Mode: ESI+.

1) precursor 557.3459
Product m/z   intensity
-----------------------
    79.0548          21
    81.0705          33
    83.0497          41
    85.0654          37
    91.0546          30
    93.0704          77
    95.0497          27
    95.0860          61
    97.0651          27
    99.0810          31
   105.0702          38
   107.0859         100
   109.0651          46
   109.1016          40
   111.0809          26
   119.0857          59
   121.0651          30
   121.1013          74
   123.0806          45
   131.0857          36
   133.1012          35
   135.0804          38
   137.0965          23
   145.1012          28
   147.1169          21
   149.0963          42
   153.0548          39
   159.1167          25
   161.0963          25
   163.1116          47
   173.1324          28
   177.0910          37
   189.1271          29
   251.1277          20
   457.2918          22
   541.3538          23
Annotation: C33H49O7+; most likely C33H48O7 as [M+H]+. No structure assigned. (p = 0.80). It comes off at 11.6 min.
Peak formulas, by exact mass: 251.1277: C14H19O4+; 189.1271: C13H17O+; 177.0910: C11H13O2+; 173.1324: C13H17+; 163.1116: C11H15O+; 161.0963: C11H13O+; 159.1167: C12H15+; 153.0548: C8H9O3+; 149.0963: C10H13O+; 147.1169: C11H15+; 145.1012: C11H13+; 137.0965: C9H13O+; 135.0804: C9H11O+; 133.1012: C10H13+; 131.0857: C10H11+; 123.0806: C8H11O+; 121.1013: C9H13+; 121.0651: C8H9O+; 119.0857: C9H11+; 111.0809: C7H11O+; 109.1016: C8H13+; 109.0651: C7H9O+; 107.0859: C8H11+; 105.0702: C8H9+; 99.0810: C6H11O+; 97.0651: C6H9O+; 95.0860: C7H11+; 95.0497: C6H7O+; 93.0704: C7H9+; 91.0546: C7H7+; 85.0654: C5H9O+; 83.0497: C5H7O+; 81.0705: C6H9+; 79.0548: C6H7+
Candidates for C33H48O7 [M+H]+, with the chance of each: 10% Kazusamycin, CCC(C=CC1OC(=O)C=CC1C)=CC(C)CC=CC(C)=CC(CO)C(=O)C(C)C(O)C(C)CC(C)=CC(=O)O; 90% something else

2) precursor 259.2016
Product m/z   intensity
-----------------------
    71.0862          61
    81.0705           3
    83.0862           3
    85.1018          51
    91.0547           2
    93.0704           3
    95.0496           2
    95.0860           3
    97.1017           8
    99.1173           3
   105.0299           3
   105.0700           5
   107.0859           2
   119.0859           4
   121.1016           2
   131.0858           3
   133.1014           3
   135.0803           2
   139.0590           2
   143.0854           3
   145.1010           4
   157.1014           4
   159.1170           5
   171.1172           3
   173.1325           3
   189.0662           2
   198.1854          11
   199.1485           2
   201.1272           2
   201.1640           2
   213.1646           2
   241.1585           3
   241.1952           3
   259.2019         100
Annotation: C13H27N2O3+; most likely C13H26N2O3 as [M+H]+. No structure assigned. (p = 0.77). It comes off at 11.6 min.
Peak formulas, by exact mass: 259.2019: C13H27N2O3+ precursor; 198.1854: C12H24NO+ (CH3NO2 lost); 159.1170: C12H15+ (CH12N2O3 lost); 145.1010: C11H13+ (C2H14N2O3 lost); 133.1014: C10H13+ (C3H14N2O3 lost); 131.0858: C10H11+ (C3H16N2O3 lost); 119.0859: C9H11+ (C4H16N2O3 lost); 105.0700: C8H9+ (C5H18N2O3 lost); 105.0299: C2H5N2O3+ (C11H22 lost); 99.1173: C7H15+ (C6H12N2O3 lost); 97.1017: C7H13+ (C6H14N2O3 lost); 95.0860: C7H11+ (C6H16N2O3 lost); 93.0704: C7H9+ (C6H18N2O3 lost); 85.1018: C6H13+ (C7H14N2O3 lost); 83.0862: C6H11+ (C7H16N2O3 lost); 81.0705: C6H9+ (C7H18N2O3 lost); 71.0862: C5H11+ (C8H16N2O3 lost)

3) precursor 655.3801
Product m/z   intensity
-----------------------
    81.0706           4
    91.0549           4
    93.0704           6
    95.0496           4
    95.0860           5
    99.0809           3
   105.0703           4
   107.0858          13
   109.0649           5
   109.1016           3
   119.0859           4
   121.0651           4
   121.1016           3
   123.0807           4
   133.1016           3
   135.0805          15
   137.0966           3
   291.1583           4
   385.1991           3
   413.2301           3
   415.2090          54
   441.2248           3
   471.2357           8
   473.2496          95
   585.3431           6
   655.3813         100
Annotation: Small ions: 135.0805 C9H11O+, 109.0649 C7H9O+, 107.0858 C8H11+, 95.0860 C7H11+, 93.0704 C7H9+. Ranked ion formulas (unconfirmed): C33H55N2O11+, score 0.42. It comes off at 11.7 min.

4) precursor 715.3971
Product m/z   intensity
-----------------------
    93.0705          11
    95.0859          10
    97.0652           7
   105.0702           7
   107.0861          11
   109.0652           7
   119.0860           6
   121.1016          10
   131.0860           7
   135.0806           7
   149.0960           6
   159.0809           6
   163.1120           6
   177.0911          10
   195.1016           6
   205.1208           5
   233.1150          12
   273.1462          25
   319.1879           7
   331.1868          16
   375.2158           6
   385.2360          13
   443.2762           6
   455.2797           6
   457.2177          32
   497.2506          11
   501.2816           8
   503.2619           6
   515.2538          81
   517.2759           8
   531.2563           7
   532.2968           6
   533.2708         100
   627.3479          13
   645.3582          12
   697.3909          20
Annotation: Small ions: 163.1120 C11H15O+, 149.0960 C10H13O+, 135.0806 C9H11O+, 131.0860 C10H11+, 121.1016 C9H13+, 119.0860 C9H11+, 109.0652 C7H9O+, 107.0861 C8H11+, 105.0702 C8H9+, 97.0652 C6H9O+, 95.0859 C7H11+. It comes off at 11.7 min.

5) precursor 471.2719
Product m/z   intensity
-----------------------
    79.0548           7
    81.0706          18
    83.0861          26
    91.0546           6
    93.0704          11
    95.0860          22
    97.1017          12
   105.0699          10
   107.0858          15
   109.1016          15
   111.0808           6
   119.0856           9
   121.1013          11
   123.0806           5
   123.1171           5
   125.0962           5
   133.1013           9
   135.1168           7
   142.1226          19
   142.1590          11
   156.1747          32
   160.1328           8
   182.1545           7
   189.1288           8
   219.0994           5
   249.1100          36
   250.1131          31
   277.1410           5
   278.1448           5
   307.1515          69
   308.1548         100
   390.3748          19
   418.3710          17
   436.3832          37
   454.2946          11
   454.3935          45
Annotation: Small ions: 156.1747 C10H22N+, 142.1590 C9H20N+, 142.1226 C8H16NO+, 135.1168 C10H15+, 133.1013 C10H13+, 125.0962 C8H13O+, 123.1171 C9H15+, 123.0806 C8H11O+, 121.1013 C9H13+, 119.0856 C9H11+, 111.0808 C7H11O+, 109.1016 C8H13+, 107.0858 C8H11+, 105.0699 C8H9+, 97.1017 C7H13+, 95.0860 C7H11+, 93.0704 C7H9+, 91.0546 C7H7+, 83.0861 C6H11+, 79.0548 C6H7+. It comes off at 11.5 min.

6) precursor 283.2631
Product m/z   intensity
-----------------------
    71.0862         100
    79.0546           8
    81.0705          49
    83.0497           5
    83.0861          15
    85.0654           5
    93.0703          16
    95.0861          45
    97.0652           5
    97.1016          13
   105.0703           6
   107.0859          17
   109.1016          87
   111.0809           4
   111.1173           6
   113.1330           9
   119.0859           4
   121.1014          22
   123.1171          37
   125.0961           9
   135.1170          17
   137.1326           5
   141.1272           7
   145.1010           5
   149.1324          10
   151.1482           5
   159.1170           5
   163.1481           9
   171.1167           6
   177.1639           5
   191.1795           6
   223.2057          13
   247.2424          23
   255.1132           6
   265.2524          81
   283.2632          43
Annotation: C18H35O2+; most likely C18H34O2 as [M+H]+. No structure assigned. (p = 0.76). It comes off at 11.5 min.
Peak formulas, by exact mass: 283.2632: C18H35O2+ precursor; 265.2524: C18H33O+ (H2O lost); 247.2424: C18H31+ (2 H2O lost); 223.2057: C15H27O+ (C3H8O lost); 151.1482: C11H19+ (C7H16O2 lost); 149.1324: C11H17+ (C7H18O2 lost); 141.1272: C9H17O+ (C9H18O lost); 137.1326: C10H17+ (C8H18O2 lost); 135.1170: C10H15+ (C8H20O2 lost); 125.0961: C8H13O+ (C10H22O lost); 123.1171: C9H15+ (C9H20O2 lost); 121.1014: C9H13+ (C9H22O2 lost); 119.0859: C9H11+ (C9H24O2 lost); 113.1330: C8H17+ (C10H18O2 lost); 111.1173: C8H15+ (C10H20O2 lost); 111.0809: C7H11O+ (C11H24O lost); 109.1016: C8H13+ (C10H22O2 lost); 107.0859: C8H11+ (C10H24O2 lost); 105.0703: C8H9+ (C10H26O2 lost); 97.1016: C7H13+ (C11H22O2 lost); 97.0652: C6H9O+ (C12H26O lost); 95.0861: C7H11+ (C11H24O2 lost); 93.0703: C7H9+ (C11H26O2 lost); 85.0654: C5H9O+ (C13H26O lost); 83.0861: C6H11+; 83.0497: C5H7O+; 81.0705: C6H9+; 79.0546: C6H7+; 71.0862: C5H11+

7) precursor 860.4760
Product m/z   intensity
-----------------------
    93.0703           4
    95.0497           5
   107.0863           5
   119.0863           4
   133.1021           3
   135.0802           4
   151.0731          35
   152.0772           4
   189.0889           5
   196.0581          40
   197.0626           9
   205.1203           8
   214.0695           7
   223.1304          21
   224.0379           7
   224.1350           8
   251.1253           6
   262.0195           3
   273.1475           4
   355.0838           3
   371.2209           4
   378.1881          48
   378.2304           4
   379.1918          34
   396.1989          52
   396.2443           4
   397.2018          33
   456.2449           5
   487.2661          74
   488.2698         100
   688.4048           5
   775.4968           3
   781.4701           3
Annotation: Tentatively CC=CC1OC(O)(C(C)C(O)C(C)C2OC(=O)C(O)=CC(C)=CC(C)C(O)C(C)C(O)C(C)CC(C)=CC=CC2OC)CC(OC2CC(O)C(OC(N)=O)C(C)O2)C1C or a related isomer (C44H71NO14, [M+Na]+). (p = 0.51). It comes off at 11.8 min.
Peak formulas, by exact mass: 488.2698: C20H42NO12+; 487.2661: C26H40NaO7+; 456.2449: C19H38NO11+; 397.2018: C24H29O5+; 396.1989: C18H31NNaO7+; 379.1918: C24H27O4+; 371.2209: C21H32NaO4+; 251.1253: C12H20NaO4+; 224.0379: C4H11NNaO8+; 223.1304: C11H20NaO3+; 214.0695: C7H13NNaO5+; 205.1203: C11H18NaO2+; 196.0581: C7H11NNaO4+; 189.0889: C10H14NaO2+; 151.0731: C7H12NaO2+; 119.0863: C9H11+; 107.0863: C8H11+; 95.0497: C6H7O+
Candidates for C44H71NO14 [M+Na]+, with the chance of each: 27% Concanamycin E, CC=CC1OC(O)(C(C)C(O)C(C)C2OC(=O)C(OC)=CC(C)=CC(C)C(O)CC(O)C(C)CC(C)=CC=CC2OC)CC(OC2CC(O)C(OC(N)=O)C(C)O2)C1C; 10% CC=CC1OC(O)(C(C)C(O)C(C)C2OC(=O)C(OC)=CC(C)=CC(C)C(O)C(C)C(O)C(C)CC(C)=CC=CC2O)CC(OC2CC(O)C(OC(N)=O)C(C)O2)C1C; 3% CC=CC1OC(O)(C(C)C(O)C(C)C2OC(=O)C(O)=CC(C)=CC(C)C(O)C(C)C(O)C(C)CC(C)=CC=CC2OC)CC(OC2CC(O)C(OC(N)=O)C(C)O2)C1C; 60% something else

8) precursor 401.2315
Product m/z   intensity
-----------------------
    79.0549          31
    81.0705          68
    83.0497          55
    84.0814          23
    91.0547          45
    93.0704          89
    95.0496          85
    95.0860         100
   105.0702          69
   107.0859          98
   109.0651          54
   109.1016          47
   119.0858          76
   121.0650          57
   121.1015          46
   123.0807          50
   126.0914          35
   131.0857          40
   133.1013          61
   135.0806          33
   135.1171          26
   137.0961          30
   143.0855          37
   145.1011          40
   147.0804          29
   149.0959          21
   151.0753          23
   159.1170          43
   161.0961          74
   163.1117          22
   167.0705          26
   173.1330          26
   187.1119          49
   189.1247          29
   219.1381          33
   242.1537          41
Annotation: Small ions: 173.1330 C13H17+, 167.0705 C9H11O3+, 163.1117 C11H15O+, 161.0961 C11H13O+, 159.1170 C12H15+, 147.0804 C10H11O+, 145.1011 C11H13+, 143.0855 C11H11+, 137.0961 C9H13O+, 135.1171 C10H15+, 135.0806 C9H11O+, 133.1013 C10H13+, 131.0857 C10H11+, 126.0914 C7H12NO+, 123.0807 C8H11O+, 121.1015 C9H13+, 121.0650 C8H9O+, 119.0858 C9H11+, 109.1016 C8H13+, 109.0651 C7H9O+, 107.0859 C8H11+, 105.0702 C8H9+, 95.0860 C7H11+, 95.0496 C6H7O+, 93.0704 C7H9+, 91.0547 C7H7+, 84.0814 C5H10N+, 83.0497 C5H7O+. Possible markers: 91.0547 (benzyl or tropylium), 84.0814 (lysine or pipecolate immonium). It comes off at 11.7 min.

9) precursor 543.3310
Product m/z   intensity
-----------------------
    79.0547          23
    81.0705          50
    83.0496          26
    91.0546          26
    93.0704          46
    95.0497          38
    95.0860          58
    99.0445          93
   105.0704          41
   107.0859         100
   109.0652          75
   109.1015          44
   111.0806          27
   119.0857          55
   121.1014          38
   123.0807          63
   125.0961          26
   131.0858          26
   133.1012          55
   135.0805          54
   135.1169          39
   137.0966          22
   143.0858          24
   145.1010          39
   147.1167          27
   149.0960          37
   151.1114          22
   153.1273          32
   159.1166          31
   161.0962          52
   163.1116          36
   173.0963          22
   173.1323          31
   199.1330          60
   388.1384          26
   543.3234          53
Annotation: Ranked ion formulas (unconfirmed): C32H47O7+, score 0.77. If right, neutral C32H46O7, [M+H]+. Under C32H47O7+: peaks explained: 199.1330 C11H19O3+, 173.1323 C13H17+, 173.0963 C12H13O+, 163.1116 C11H15O+, 161.0962 C11H13O+, 159.1166 C12H15+, 153.1273 C10H17O+, 151.1114 C10H15O+, 149.0960 C10H13O+, 147.1167 C11H15+, 145.1010 C11H13+, 143.0858 C11H11+, 137.0966 C9H13O+, 135.1169 C10H15+, 135.0805 C9H11O+, 133.1012 C10H13+, 131.0858 C10H11+, 125.0961 C8H13O+, 123.0807 C8H11O+, 121.1014 C9H13+, 119.0857 C9H11+, 111.0806 C7H11O+, 109.1015 C8H13+, 109.0652 C7H9O+, 107.0859 C8H11+, 105.0704 C8H9+, 99.0445 C5H7O2+, 95.0860 C7H11+, 95.0497 C6H7O+, 93.0704 C7H9+, 91.0546 C7H7+, 83.0496 C5H7O+, 81.0705 C6H9+, 79.0547 C6H7+. It comes off at 11.5 min.

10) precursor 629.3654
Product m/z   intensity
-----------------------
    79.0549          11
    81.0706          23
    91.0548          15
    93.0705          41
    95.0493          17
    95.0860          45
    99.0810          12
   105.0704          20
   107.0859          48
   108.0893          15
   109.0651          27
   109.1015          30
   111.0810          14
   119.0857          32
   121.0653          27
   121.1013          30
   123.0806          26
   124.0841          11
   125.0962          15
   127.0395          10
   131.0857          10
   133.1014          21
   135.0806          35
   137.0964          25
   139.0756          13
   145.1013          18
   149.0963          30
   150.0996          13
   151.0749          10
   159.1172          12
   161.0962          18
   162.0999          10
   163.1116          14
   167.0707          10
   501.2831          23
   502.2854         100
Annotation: Small ions: 167.0707 C9H11O3+, 163.1116 C11H15O+, 159.1172 C12H15+, 149.0963 C10H13O+, 145.1013 C11H13+, 139.0756 C8H11O2+, 137.0964 C9H13O+, 135.0806 C9H11O+, 133.1014 C10H13+, 131.0857 C10H11+, 127.0395 C6H7O3+, 125.0962 C8H13O+, 123.0806 C8H11O+, 121.1013 C9H13+, 121.0653 C8H9O+, 119.0857 C9H11+, 111.0810 C7H11O+, 109.1015 C8H13+, 109.0651 C7H9O+, 107.0859 C8H11+, 105.0704 C8H9+, 99.0810 C6H11O+, 95.0860 C7H11+, 95.0493 C6H7O+, 93.0705 C7H9+, 91.0548 C7H7+. It comes off at 11.8 min.

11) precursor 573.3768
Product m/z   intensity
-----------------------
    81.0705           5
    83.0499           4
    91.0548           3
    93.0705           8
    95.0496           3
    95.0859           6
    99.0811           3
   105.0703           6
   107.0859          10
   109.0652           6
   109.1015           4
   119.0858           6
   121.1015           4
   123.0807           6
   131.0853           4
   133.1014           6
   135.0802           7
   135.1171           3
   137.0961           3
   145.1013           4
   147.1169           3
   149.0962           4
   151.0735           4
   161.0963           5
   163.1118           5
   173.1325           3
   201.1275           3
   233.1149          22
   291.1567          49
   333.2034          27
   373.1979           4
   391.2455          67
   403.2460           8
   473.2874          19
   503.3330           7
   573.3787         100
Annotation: Composition C34H53O7+; not identified further. This scan alone may not settle the call. It comes off at 11.6 min.

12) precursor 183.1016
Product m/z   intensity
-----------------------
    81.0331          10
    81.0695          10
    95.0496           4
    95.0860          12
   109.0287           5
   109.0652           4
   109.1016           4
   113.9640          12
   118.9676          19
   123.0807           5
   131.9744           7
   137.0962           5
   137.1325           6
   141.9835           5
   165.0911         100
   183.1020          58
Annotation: C10H15O3+; most likely C10H14O3 as [M+H]+. No structure assigned. (p = 0.83). It comes off at 11.7 min.
Peak formulas, by exact mass: 183.1020: C10H15O3+ precursor; 165.0911: C10H13O2+ (H2O lost); 137.0962: C9H13O+ (CH2O2 lost); 123.0807: C8H11O+ (C2H4O2 lost); 109.1016: C8H13+ (C2H2O3 lost); 109.0652: C7H9O+ (C3H6O2 lost); 109.0287: C6H5O2+ (C4H10O lost); 95.0860: C7H11+ (C3H4O3 lost); 81.0695: C6H9+ (C4H6O3 lost); 81.0331: C5H5O+ (C5H10O2 lost)

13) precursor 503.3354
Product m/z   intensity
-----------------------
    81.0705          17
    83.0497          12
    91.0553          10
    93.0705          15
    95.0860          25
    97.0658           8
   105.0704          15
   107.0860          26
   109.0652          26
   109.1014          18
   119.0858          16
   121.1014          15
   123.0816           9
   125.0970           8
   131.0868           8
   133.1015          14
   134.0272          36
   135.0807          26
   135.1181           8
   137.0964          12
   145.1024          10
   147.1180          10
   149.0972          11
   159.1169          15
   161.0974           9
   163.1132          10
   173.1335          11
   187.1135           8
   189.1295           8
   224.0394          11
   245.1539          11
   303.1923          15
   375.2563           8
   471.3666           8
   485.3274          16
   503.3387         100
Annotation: Small ions: 159.1169 C12H15+, 137.0964 C9H13O+, 135.0807 C9H11O+, 133.1015 C10H13+, 121.1014 C9H13+, 119.0858 C9H11+, 109.1014 C8H13+, 109.0652 C7H9O+, 107.0860 C8H11+, 105.0704 C8H9+, 95.0860 C7H11+, 93.0705 C7H9+, 83.0497 C5H7O+, 81.0705 C6H9+. It comes off at 11.7 min.

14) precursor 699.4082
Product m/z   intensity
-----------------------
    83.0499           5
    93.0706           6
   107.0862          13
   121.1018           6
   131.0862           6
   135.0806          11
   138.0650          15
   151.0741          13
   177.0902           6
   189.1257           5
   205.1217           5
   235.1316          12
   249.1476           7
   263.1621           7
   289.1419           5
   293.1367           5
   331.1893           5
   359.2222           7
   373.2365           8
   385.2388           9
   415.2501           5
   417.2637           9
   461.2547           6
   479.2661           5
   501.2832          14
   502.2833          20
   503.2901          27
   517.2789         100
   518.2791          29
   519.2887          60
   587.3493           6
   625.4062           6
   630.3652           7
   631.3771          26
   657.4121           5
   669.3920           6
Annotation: Small ions: 135.0806 C9H11O+, 131.0862 C10H11+, 121.1018 C9H13+. It comes off at 11.5 min.

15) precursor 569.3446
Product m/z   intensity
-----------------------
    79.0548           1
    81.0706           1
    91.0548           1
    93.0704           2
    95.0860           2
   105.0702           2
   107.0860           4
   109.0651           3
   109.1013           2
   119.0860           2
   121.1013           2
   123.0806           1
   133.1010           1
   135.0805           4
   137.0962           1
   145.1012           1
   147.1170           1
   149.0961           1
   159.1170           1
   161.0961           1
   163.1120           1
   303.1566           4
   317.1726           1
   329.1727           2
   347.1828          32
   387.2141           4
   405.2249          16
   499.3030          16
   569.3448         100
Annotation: C32H50NaO7+; most likely C32H50O7 as [M+Na]+. No structure assigned. (p = 0.84). It comes off at 11.6 min.
Peak formulas, by exact mass: 569.3448: C32H50NaO7+ precursor; 499.3030: C28H44NaO6+ (C4H6O lost); 405.2249: C21H34NaO6+ (C11H16O lost); 387.2141: C21H32NaO5+ (C11H18O2 lost); 347.1828: C18H28NaO5+; 329.1727: C18H26NaO4+; 303.1566: C16H24NaO4+; 135.0805: C9H11O+; 133.1010: C10H13+; 123.0806: C8H11O+; 121.1013: C9H13+; 119.0860: C9H11+; 109.1013: C8H13+; 109.0651: C7H9O+; 107.0860: C8H11+; 105.0702: C8H9+; 95.0860: C7H11+; 93.0704: C7H9+

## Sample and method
Sample origin: Streptomyces scabies
Instrument: Q Exactive
Study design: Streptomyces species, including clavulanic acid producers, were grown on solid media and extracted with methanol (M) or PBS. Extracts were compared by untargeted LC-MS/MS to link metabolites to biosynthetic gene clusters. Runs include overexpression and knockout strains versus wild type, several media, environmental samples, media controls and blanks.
Sample: medium: YMS; extract: methanol; genotype: wild type
Title: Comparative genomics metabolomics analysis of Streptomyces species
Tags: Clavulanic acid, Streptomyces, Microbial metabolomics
